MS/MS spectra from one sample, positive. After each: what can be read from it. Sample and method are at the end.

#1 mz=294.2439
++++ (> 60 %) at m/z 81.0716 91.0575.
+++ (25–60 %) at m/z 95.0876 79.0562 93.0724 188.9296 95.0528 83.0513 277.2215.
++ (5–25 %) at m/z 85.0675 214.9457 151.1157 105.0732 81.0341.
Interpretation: Composition C18H32NO2+; not identified further. Much of the strong signal is not assigned to this ion. Retention 2.9 min.

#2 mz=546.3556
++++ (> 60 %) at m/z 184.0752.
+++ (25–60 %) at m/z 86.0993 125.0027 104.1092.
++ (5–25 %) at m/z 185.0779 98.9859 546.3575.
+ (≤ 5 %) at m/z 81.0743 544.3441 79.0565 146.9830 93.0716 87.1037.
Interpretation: A weak lead: LPC 20:3, C28H52NO7P, [M+H]+. (p = 0.61). Retention 2.9 min.

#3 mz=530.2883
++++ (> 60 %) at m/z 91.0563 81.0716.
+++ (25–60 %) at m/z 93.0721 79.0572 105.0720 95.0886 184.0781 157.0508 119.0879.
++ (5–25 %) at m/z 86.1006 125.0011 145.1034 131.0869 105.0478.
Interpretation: Composition C26H45NO8P+; not identified further. Much of the strong signal is not assigned to this ion. Retention 3.0 min.

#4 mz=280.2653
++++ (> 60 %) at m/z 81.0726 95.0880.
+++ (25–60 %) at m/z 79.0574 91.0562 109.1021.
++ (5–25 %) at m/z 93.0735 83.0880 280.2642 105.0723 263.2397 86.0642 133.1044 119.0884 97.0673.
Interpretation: Ion formula probably C18H34NO+. A better scan would help confirm this. Much of the strong signal is not assigned to this ion. Retention 3.0 min.

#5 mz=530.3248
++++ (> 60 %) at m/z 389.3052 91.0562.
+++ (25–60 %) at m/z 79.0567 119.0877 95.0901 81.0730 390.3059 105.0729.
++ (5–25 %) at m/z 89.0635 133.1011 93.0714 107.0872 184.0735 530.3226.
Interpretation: Ion formula probably C27H49NO7P+. A better scan would help confirm this. Much of the strong signal is not assigned to this ion. Retention 3.0 min.

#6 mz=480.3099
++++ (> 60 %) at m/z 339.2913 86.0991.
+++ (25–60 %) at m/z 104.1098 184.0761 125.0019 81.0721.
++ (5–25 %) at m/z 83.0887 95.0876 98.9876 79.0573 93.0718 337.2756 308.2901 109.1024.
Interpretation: Composition C23H47NO7P+; not identified further. Retention 3.0 min.

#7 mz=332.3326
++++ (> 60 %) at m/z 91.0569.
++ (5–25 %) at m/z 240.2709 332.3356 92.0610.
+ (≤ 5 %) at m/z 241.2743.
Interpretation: Ion formula probably C23H42N+. A better scan would help confirm this. Much of the strong signal is not assigned to this ion. Retention 3.0 min.

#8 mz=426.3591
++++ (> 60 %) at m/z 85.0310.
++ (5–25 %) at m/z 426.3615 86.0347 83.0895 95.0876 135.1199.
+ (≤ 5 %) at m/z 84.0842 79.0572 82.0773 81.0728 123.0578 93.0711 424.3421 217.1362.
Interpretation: Composition C25H48NO4+; not identified further. Much of the strong signal is not assigned to this ion. Retention 3.0 min.

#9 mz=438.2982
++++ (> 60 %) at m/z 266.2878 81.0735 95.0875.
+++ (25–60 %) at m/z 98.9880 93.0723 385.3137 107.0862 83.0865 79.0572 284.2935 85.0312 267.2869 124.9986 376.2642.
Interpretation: Composition C21H45NO6P+; not identified further. A better scan would help confirm this. Much of the strong signal is not assigned to this ion. Retention 3.0 min.

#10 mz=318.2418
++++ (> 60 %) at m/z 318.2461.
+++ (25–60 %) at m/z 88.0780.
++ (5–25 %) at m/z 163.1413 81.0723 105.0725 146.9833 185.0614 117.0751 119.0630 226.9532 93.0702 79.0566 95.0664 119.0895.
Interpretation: Ion formula probably C20H32NO2+. Much of the strong signal is not assigned to this ion. Retention 3.0 min.

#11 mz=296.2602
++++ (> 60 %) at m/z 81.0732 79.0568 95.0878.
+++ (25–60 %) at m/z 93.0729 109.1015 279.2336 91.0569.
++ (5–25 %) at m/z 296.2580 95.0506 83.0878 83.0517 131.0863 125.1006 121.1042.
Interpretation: Ion formula probably C18H34NO2+. This ion alone may not settle the call. Much of the strong signal is not assigned to this ion. Retention 3.0 min.

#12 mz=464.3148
++++ (> 60 %) at m/z 292.3020 [C20H38N+].
+++ (25–60 %) at m/z 81.0725 464.3129 [C23H47NO6P+ precursor].
++ (5–25 %) at m/z 98.9876 293.3063 310.3101 [C20H40NO+] 84.0856 95.0860 [C7H11+] 390.2905 376.2651 93.0753 82.0702 155.0120 123.0842.
Interpretation: A weak lead: LPE O-18:2, C23H46NO6P, [M+H]+. (p = 0.67). Retention 3.1 min.

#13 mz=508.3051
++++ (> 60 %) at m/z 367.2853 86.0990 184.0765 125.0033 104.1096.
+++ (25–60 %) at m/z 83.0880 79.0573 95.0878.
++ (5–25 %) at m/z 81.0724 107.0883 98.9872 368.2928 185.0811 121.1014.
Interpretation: Ion formula probably C24H47NO8P+. A better scan would help confirm this. Retention 3.1 min.

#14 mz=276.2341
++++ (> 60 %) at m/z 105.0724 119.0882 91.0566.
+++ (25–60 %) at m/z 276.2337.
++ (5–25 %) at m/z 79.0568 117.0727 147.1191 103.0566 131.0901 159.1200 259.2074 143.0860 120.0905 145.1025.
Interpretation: Ion formula probably C18H30NO+. This spectrum alone may not be enough to confirm it. Much of the strong signal is not assigned to this ion. Retention 3.1 min.

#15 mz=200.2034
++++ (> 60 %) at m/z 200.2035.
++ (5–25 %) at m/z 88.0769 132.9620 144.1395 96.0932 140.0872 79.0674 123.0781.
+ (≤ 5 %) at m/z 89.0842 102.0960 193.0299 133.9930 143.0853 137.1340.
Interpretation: By mass alone: 144.1395 C8H18NO+, 88.0769 C4H10NO+. Retention 3.1 min.

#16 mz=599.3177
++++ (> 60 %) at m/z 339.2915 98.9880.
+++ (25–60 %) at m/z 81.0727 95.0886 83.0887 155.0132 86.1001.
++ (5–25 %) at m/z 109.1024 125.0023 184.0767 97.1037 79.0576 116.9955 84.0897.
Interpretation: Ion formula probably C27H52O12P+. A better scan would help confirm this. Much of the strong signal is not assigned to this ion. Retention 3.1 min.

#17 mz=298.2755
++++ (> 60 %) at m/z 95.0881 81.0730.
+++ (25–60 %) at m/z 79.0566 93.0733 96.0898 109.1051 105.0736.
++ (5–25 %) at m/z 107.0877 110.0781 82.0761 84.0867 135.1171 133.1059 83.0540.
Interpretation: Ion formula probably C18H36NO2+. This ion alone may not settle the call. Much of the strong signal is not assigned to this ion. Retention 3.2 min.

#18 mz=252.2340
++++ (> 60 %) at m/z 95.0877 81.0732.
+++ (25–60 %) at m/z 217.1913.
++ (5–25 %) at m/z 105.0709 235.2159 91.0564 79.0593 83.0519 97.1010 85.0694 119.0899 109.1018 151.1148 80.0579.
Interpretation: Ion formula probably C16H30NO+. A better scan would help confirm this. Much of the strong signal is not assigned to this ion. Retention 3.2 min.

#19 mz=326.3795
++++ (> 60 %) at m/z 326.3805 [C22H48N+ precursor].
+++ (25–60 %) at m/z 186.2234 [C12H28N+].
++ (5–25 %) at m/z 187.2280.
+ (≤ 5 %) at m/z 184.2059 [C12H26N+] 205.1291 85.1041 135.9887 132.9783 174.0496 98.0980 156.9232 170.1105 316.1908 80.0591.
Interpretation: Tentatively Didecyl-dimethylammonium, CCCCCCCCCC[N+](C)(C)CCCCCCCCCC or a related isomer (C22H48N, [M]+). Likely class: Organonitrogen compounds. (p = 0.56). Retention 3.2 min.
Structure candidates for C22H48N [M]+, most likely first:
Didecyl-dimethylammonium, CCCCCCCCCC[N+](C)(C)CCCCCCCCCC 0.56
not listed 0.44

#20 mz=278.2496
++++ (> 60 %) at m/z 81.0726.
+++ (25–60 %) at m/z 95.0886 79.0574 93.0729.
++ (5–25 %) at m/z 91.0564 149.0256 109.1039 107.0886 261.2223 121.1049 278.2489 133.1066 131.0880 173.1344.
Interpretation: Composition C18H32NO+; not identified further. A better scan would help confirm this. Much of the strong signal is not assigned to this ion. Retention 3.2 min.

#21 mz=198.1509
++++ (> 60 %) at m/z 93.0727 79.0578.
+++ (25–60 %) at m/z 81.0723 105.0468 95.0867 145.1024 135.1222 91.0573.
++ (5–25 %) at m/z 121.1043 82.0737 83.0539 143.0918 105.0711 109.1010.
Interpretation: By mass alone: 95.0867 C7H11+. Retention 3.2 min.

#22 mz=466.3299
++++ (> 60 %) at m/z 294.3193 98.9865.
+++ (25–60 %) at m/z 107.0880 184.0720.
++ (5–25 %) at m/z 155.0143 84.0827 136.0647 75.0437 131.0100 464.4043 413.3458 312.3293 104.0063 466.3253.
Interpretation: Ion formula probably C23H49NO6P+. Retention 3.3 min.

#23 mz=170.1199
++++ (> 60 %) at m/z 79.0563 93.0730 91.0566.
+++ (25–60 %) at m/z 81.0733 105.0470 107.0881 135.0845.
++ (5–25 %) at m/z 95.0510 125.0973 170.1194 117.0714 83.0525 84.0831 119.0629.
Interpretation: Mass differences fit C3H9NO2 to 79.0563. By mass alone: 125.0973 C8H13O+. Retention 3.3 min.

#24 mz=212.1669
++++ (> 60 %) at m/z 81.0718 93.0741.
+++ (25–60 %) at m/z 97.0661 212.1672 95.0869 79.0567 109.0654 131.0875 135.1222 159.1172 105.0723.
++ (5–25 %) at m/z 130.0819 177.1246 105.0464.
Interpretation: By mass alone: 97.0661 C6H9O+, 95.0869 C7H11+. Retention 3.3 min.

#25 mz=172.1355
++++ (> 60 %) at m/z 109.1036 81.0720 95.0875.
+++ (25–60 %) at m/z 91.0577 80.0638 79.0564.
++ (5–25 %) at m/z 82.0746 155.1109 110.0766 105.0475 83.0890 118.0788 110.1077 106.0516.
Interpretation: Mass differences fit C3H9NO2 to 81.0720. Retention 3.3 min.

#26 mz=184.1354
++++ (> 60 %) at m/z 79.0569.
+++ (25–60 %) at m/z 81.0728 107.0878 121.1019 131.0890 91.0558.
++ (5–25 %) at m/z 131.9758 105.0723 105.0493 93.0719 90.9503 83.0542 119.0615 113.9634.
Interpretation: Mass differences fit C3H9NO2 to 93.0719. By mass alone: 121.1019 C9H13+. Retention 3.3 min.

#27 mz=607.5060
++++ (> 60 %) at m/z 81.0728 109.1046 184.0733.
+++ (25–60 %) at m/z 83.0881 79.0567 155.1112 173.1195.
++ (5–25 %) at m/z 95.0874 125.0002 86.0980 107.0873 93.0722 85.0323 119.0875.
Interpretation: No confident match or formula. Retention 3.3 min.

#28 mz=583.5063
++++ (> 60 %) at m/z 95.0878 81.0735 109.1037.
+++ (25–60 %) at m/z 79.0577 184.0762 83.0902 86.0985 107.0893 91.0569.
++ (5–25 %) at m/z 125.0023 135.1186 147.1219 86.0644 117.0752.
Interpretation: No confident match or formula. Retention 3.4 min.

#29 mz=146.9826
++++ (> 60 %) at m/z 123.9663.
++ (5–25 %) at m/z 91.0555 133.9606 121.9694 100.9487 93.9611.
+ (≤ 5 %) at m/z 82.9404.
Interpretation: Reads as inorganic or metal-containing ion. (p = 0.80). Retention 3.4 min.

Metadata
MS platform: maXis
Run type: pooled QC
Data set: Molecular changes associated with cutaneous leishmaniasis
